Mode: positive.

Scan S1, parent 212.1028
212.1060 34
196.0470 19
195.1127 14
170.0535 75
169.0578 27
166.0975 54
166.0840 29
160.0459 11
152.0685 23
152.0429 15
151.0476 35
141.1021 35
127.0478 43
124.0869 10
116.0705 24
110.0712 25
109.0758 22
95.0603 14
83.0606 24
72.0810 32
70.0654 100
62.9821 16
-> Likely formula C9H13N3O3 ([M+H]+, ion C9H14N3O3+). RT 15 s.
Annotated peaks: 166.0975 C8H12N3O+ (loss of CH2O2); 141.1021 C7H13N2O+ (loss of C2HNO2); 124.0869 C6H10N3+ (loss of C3H4O3); 116.0705 C5H10NO2+ (loss of C4H4N2O); 110.0712 C5H8N3+ (loss of C4H6O3); 109.0758 C6H9N2+ (loss of C3H5NO3); 95.0603 C5H7N2+ (loss of C4H7NO3); 83.0606 C4H7N2+ (loss of C5H7NO3); 72.0810 C4H10N+ (loss of C5H4N2O3); 70.0654 C4H8N+ (loss of C5H6N2O3)

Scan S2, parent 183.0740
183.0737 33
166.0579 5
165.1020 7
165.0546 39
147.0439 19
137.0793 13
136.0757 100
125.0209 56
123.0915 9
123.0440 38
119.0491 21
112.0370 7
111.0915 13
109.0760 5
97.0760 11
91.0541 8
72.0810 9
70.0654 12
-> The ion is C6H12N2NaO3+. This ion alone may not settle the call. RT 16 s.

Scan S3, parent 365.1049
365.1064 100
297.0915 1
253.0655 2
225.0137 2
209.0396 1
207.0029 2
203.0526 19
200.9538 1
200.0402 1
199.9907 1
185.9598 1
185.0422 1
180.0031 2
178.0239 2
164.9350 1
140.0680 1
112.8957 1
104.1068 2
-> Likely formula C12H22O11 ([M+Na]+, ion C12H22NaO11+). Likely class: Organooxygen compounds. RT 16 s.
Annotated peaks: 365.1064 precursor; 203.0526 C6H12NaO6+ (loss of C6H10O5); 185.0422 C6H10NaO5+ (loss of C6H12O6)

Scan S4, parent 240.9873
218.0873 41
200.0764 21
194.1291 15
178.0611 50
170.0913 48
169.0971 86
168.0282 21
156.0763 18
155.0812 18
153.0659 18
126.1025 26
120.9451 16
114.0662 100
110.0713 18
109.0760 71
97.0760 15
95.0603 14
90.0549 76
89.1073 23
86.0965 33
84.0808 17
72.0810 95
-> No confident formula. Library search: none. RT 19 s.

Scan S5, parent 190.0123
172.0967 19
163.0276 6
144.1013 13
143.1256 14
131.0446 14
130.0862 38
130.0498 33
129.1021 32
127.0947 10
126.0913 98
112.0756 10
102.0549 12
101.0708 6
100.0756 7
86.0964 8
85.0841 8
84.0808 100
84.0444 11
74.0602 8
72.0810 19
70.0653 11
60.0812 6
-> Tentative composition C5H5KN5O+. This ion alone may not settle the call. Some main peaks are unassigned, so the spectrum may be mixed. RT 20 s.

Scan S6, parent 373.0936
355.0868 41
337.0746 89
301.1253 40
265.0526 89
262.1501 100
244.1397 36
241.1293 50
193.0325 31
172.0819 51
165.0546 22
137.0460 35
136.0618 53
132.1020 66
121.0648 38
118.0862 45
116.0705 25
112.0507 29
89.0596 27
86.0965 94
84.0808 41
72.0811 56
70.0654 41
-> Fragments with one fitting formula: 136.0618 C5H6N5+, 132.1020 C6H14NO2+, 121.0648 C8H9O+, 118.0862 C5H12NO2+, 116.0705 C5H10NO2+, 89.0596 C4H9O2+, 86.0965 C5H12N+, 84.0808 C5H10N+, 72.0811 C4H10N+, 70.0654 C4H8N+. Possible markers: 136.0618 (protonated adenine), 89.0596 (polyethylene glycol unit), 86.0965 (leucine or isoleucine immonium). No confident formula. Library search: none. RT 21 s.

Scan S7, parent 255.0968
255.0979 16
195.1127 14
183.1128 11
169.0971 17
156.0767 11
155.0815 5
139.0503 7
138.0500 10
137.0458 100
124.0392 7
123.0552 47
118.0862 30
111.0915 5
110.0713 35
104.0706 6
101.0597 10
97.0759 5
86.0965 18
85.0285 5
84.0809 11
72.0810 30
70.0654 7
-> The ion is C11H15N2O5+. RT 21 s.
Annotated peaks: 255.0979 precursor; 183.1128 C9H15N2O2+ (loss of C2O3); 169.0971 C8H13N2O2+ (loss of C3H2O3); 155.0815 C7H11N2O2+ (loss of C4H4O3); 124.0392 C6H6NO2+ (loss of C5H9NO3); 123.0552 C6H7N2O+ (loss of C5H8O4); 118.0862 C5H12NO2+ (loss of C6H3NO3); 111.0915 C6H11N2+ (loss of C5H4O5); 104.0706 C4H10NO2+ (loss of C7H5NO3); 101.0597 C5H9O2+ (loss of C6H6N2O3); 97.0759 C5H9N2+ (loss of C6H6O5); 86.0965 C5H12N+ (loss of C6H3NO5); 85.0285 C4H5O2+ (loss of C7H10N2O3); 84.0809 C5H10N+ (loss of C6H5NO5); 72.0810 C4H10N+ (loss of C7H5NO5); 70.0654 C4H8N+ (loss of C7H7NO5)

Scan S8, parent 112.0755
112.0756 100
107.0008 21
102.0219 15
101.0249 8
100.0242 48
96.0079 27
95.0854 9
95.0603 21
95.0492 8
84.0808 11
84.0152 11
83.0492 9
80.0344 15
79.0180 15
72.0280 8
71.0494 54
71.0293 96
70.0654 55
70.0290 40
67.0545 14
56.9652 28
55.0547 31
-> The ion is C6H10NO+. RT 33 s.

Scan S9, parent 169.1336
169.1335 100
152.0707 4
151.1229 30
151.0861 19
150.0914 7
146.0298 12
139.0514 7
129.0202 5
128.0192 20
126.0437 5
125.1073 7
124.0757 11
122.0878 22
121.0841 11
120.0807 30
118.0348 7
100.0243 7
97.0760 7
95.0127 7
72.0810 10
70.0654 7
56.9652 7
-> The ion is C9H17N2O+. RT 33 s.

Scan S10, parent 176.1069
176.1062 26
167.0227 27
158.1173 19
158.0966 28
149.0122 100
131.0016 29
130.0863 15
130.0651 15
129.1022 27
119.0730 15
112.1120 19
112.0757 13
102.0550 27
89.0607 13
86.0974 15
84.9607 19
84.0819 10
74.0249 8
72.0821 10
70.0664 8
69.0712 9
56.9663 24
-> Tentative composition C11H14NO+. Some main peaks are unassigned, so the spectrum may be mixed. RT 39 s.

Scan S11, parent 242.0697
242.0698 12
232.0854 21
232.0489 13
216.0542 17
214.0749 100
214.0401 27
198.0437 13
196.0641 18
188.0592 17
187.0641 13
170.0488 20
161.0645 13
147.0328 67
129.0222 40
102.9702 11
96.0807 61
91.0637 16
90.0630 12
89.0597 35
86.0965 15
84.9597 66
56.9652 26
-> Likely calcium adduct ion: CaC9H16NO4+. RT 41 s.

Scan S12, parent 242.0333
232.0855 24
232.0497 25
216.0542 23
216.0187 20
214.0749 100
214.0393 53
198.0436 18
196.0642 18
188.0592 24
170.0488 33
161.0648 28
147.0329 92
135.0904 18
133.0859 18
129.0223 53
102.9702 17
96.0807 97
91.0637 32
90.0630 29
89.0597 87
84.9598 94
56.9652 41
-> Mass differences fit CO to 214.0393, CO2 to 198.0436. Fragments with one fitting formula: 89.0597 C4H9O2+. Possible markers: 89.0597 (polyethylene glycol unit). No confident formula. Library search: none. RT 44 s.

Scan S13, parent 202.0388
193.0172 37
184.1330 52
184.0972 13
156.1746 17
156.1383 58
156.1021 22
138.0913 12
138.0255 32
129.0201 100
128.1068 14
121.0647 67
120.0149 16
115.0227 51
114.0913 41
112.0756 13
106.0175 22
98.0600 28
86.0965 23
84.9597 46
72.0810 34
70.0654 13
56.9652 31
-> Fragments with one fitting formula: 98.0600 C5H8NO+, 70.0654 C4H8N+. No confident formula. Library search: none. RT 50 s.

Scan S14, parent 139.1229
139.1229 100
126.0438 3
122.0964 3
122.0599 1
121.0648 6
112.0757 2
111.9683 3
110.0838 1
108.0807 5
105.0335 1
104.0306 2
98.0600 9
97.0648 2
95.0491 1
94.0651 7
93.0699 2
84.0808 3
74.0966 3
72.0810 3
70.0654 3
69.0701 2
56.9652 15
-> Tentative composition C8H15N2+. RT 62 s.

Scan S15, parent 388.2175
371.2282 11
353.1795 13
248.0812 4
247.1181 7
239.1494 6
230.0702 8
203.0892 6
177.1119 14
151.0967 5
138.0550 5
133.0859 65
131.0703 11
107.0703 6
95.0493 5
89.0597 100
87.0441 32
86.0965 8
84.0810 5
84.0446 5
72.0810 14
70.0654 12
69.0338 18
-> Tentative composition C16H30N5O6+. This ion alone may not settle the call. RT 63 s.
Annotated peaks: 247.1181 C11H19O6+ (loss of C5H11N5); 177.1119 C8H17O4+; 151.0967 C6H15O4+; 138.0550 C7H8NO2+; 131.0703 C6H11O3+; 107.0703 C4H11O3+; 95.0493 C6H7O+; 89.0597 C4H9O2+; 87.0441 C4H7O2+; 86.0965 C5H12N+; 84.0810 C5H10N+; 84.0446 C4H6NO+; 72.0810 C4H10N+; 70.0654 C4H8N+; 69.0338 C4H5O+

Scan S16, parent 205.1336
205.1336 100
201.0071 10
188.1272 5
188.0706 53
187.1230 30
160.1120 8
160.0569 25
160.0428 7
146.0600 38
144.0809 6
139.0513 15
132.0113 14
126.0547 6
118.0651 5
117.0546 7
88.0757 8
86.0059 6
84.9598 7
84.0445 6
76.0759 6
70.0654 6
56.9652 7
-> The ion is C12H17N2O+. RT 75 s.

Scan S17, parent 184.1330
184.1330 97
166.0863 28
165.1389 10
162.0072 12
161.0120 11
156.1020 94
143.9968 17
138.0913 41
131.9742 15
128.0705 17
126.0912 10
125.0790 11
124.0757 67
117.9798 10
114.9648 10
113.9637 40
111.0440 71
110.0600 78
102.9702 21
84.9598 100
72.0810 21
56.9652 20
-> The ion is C10H18NO2+. RT 76 s.
Annotated peaks: 184.1330 precursor; 156.1020 C8H14NO2+ (loss of C2H4); 138.0913 C8H12NO+ (loss of C2H6O); 128.0705 C6H10NO2+ (loss of C4H8); 126.0912 C7H12NO+ (loss of C3H6O); 124.0757 C7H10NO+ (loss of C3H8O); 111.0440 C6H7O2+ (loss of C4H11N); 110.0600 C6H8NO+ (loss of C4H10O); 72.0810 C4H10N+ (loss of C6H8O2)

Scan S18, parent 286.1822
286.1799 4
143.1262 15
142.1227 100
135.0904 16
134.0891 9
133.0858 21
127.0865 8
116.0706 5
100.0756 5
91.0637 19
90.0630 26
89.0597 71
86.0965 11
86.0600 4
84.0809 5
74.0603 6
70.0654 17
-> Fragments with one fitting formula: 142.1227 C8H16NO+, 116.0706 C5H10NO2+, 100.0756 C5H10NO+, 89.0597 C4H9O2+, 86.0965 C5H12N+, 84.0809 C5H10N+, 74.0603 C3H8NO+, 70.0654 C4H8N+. Possible markers: 89.0597 (polyethylene glycol unit), 70.0654 (proline immonium). No confident formula. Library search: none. RT 77 s.

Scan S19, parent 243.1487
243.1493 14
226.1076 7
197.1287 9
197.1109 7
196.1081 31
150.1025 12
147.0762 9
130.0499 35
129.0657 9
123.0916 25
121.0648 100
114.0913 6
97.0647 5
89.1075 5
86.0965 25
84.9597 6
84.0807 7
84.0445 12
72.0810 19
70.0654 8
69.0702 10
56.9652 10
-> Tentative composition C15H19N2O+. RT 79 s.
Annotated peaks: 243.1493 precursor; 123.0916 C7H11N2+ (loss of C8H8O); 121.0648 C8H9O+ (loss of C7H10N2); 114.0913 C6H12NO+ (loss of C9H7N); 97.0647 C6H9O+ (loss of C9H10N2); 89.1075 C4H13N2+ (loss of C11H6O); 86.0965 C5H12N+ (loss of C10H7NO); 84.0807 C5H10N+ (loss of C10H9NO); 84.0445 C4H6NO+ (loss of C11H13N); 72.0810 C4H10N+ (loss of C11H9NO); 70.0654 C4H8N+ (loss of C11H11NO); 69.0702 C5H9+ (loss of C10H10N2O)

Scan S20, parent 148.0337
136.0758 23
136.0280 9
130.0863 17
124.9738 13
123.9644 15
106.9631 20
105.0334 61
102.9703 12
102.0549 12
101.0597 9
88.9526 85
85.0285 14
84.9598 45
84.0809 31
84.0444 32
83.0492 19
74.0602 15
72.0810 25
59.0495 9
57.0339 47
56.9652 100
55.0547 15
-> No confident formula. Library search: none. RT 80 s.

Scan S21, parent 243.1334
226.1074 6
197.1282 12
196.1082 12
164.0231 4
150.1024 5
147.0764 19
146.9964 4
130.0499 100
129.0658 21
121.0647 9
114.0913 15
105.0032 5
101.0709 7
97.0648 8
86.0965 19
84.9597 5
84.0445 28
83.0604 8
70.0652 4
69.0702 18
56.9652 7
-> Likely formula C11H18N2O4 ([M+H]+, ion C11H19N2O4+). Likely class: Carboxylic acids and derivatives. RT 91 s.
Annotated peaks: 226.1074 C11H16NO4+ (loss of NH3); 197.1282 C10H17N2O2+ (loss of CH2O2); 147.0764 C5H11N2O3+ (loss of C6H8O); 130.0499 C5H8NO3+ (loss of C6H11NO); 129.0658 C5H9N2O2+ (loss of C6H10O2); 121.0647 C8H9O+ (loss of C3H10N2O3); 114.0913 C6H12NO+ (loss of C5H7NO3); 101.0709 C4H9N2O+ (loss of C7H10O3); 97.0648 C6H9O+ (loss of C5H10N2O3); 86.0965 C5H12N+ (loss of C6H7NO4); 84.0445 C4H6NO+ (loss of C7H13NO3); 83.0604 C4H7N2+ (loss of C7H12O4); 70.0652 C4H8N+ (loss of C7H11NO4); 69.0702 C5H9+ (loss of C6H10N2O4)

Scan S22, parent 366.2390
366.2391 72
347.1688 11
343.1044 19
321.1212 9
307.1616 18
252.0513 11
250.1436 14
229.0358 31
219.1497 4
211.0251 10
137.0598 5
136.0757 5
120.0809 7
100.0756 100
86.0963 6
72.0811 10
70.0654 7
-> Likely formula C19H31N3O4 ([M+H]+, ion C19H32N3O4+). RT 99 s.
Structure candidates for C19H31N3O4 [M+H]+, most likely first: COc1cc(CCC(=O)NCCCCNCCCNC(C)=O)ccc1O (in silico): 21%; other: 79%
Annotated peaks: 366.2391 precursor; 250.1436 C14H20NO3+ (loss of C5H12N2O); 219.1497 C13H19N2O+ (loss of C6H13NO3); 137.0598 C8H9O2+; 136.0757 C8H10NO+; 120.0809 C8H10N+; 100.0756 C5H10NO+; 86.0963 C5H12N+; 72.0811 C4H10N+; 70.0654 C4H8N+

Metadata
Species: Homo sapiens
MS platform: Q Exactive
Study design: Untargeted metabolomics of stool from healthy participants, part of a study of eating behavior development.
Extract: ethanol-water (9:1)
Method: C18 RP-UHPLC, Q Exactive, positive mode
Material: stool
Clinical group: healthy
Title: SEED Group - Eating behavior development in infants
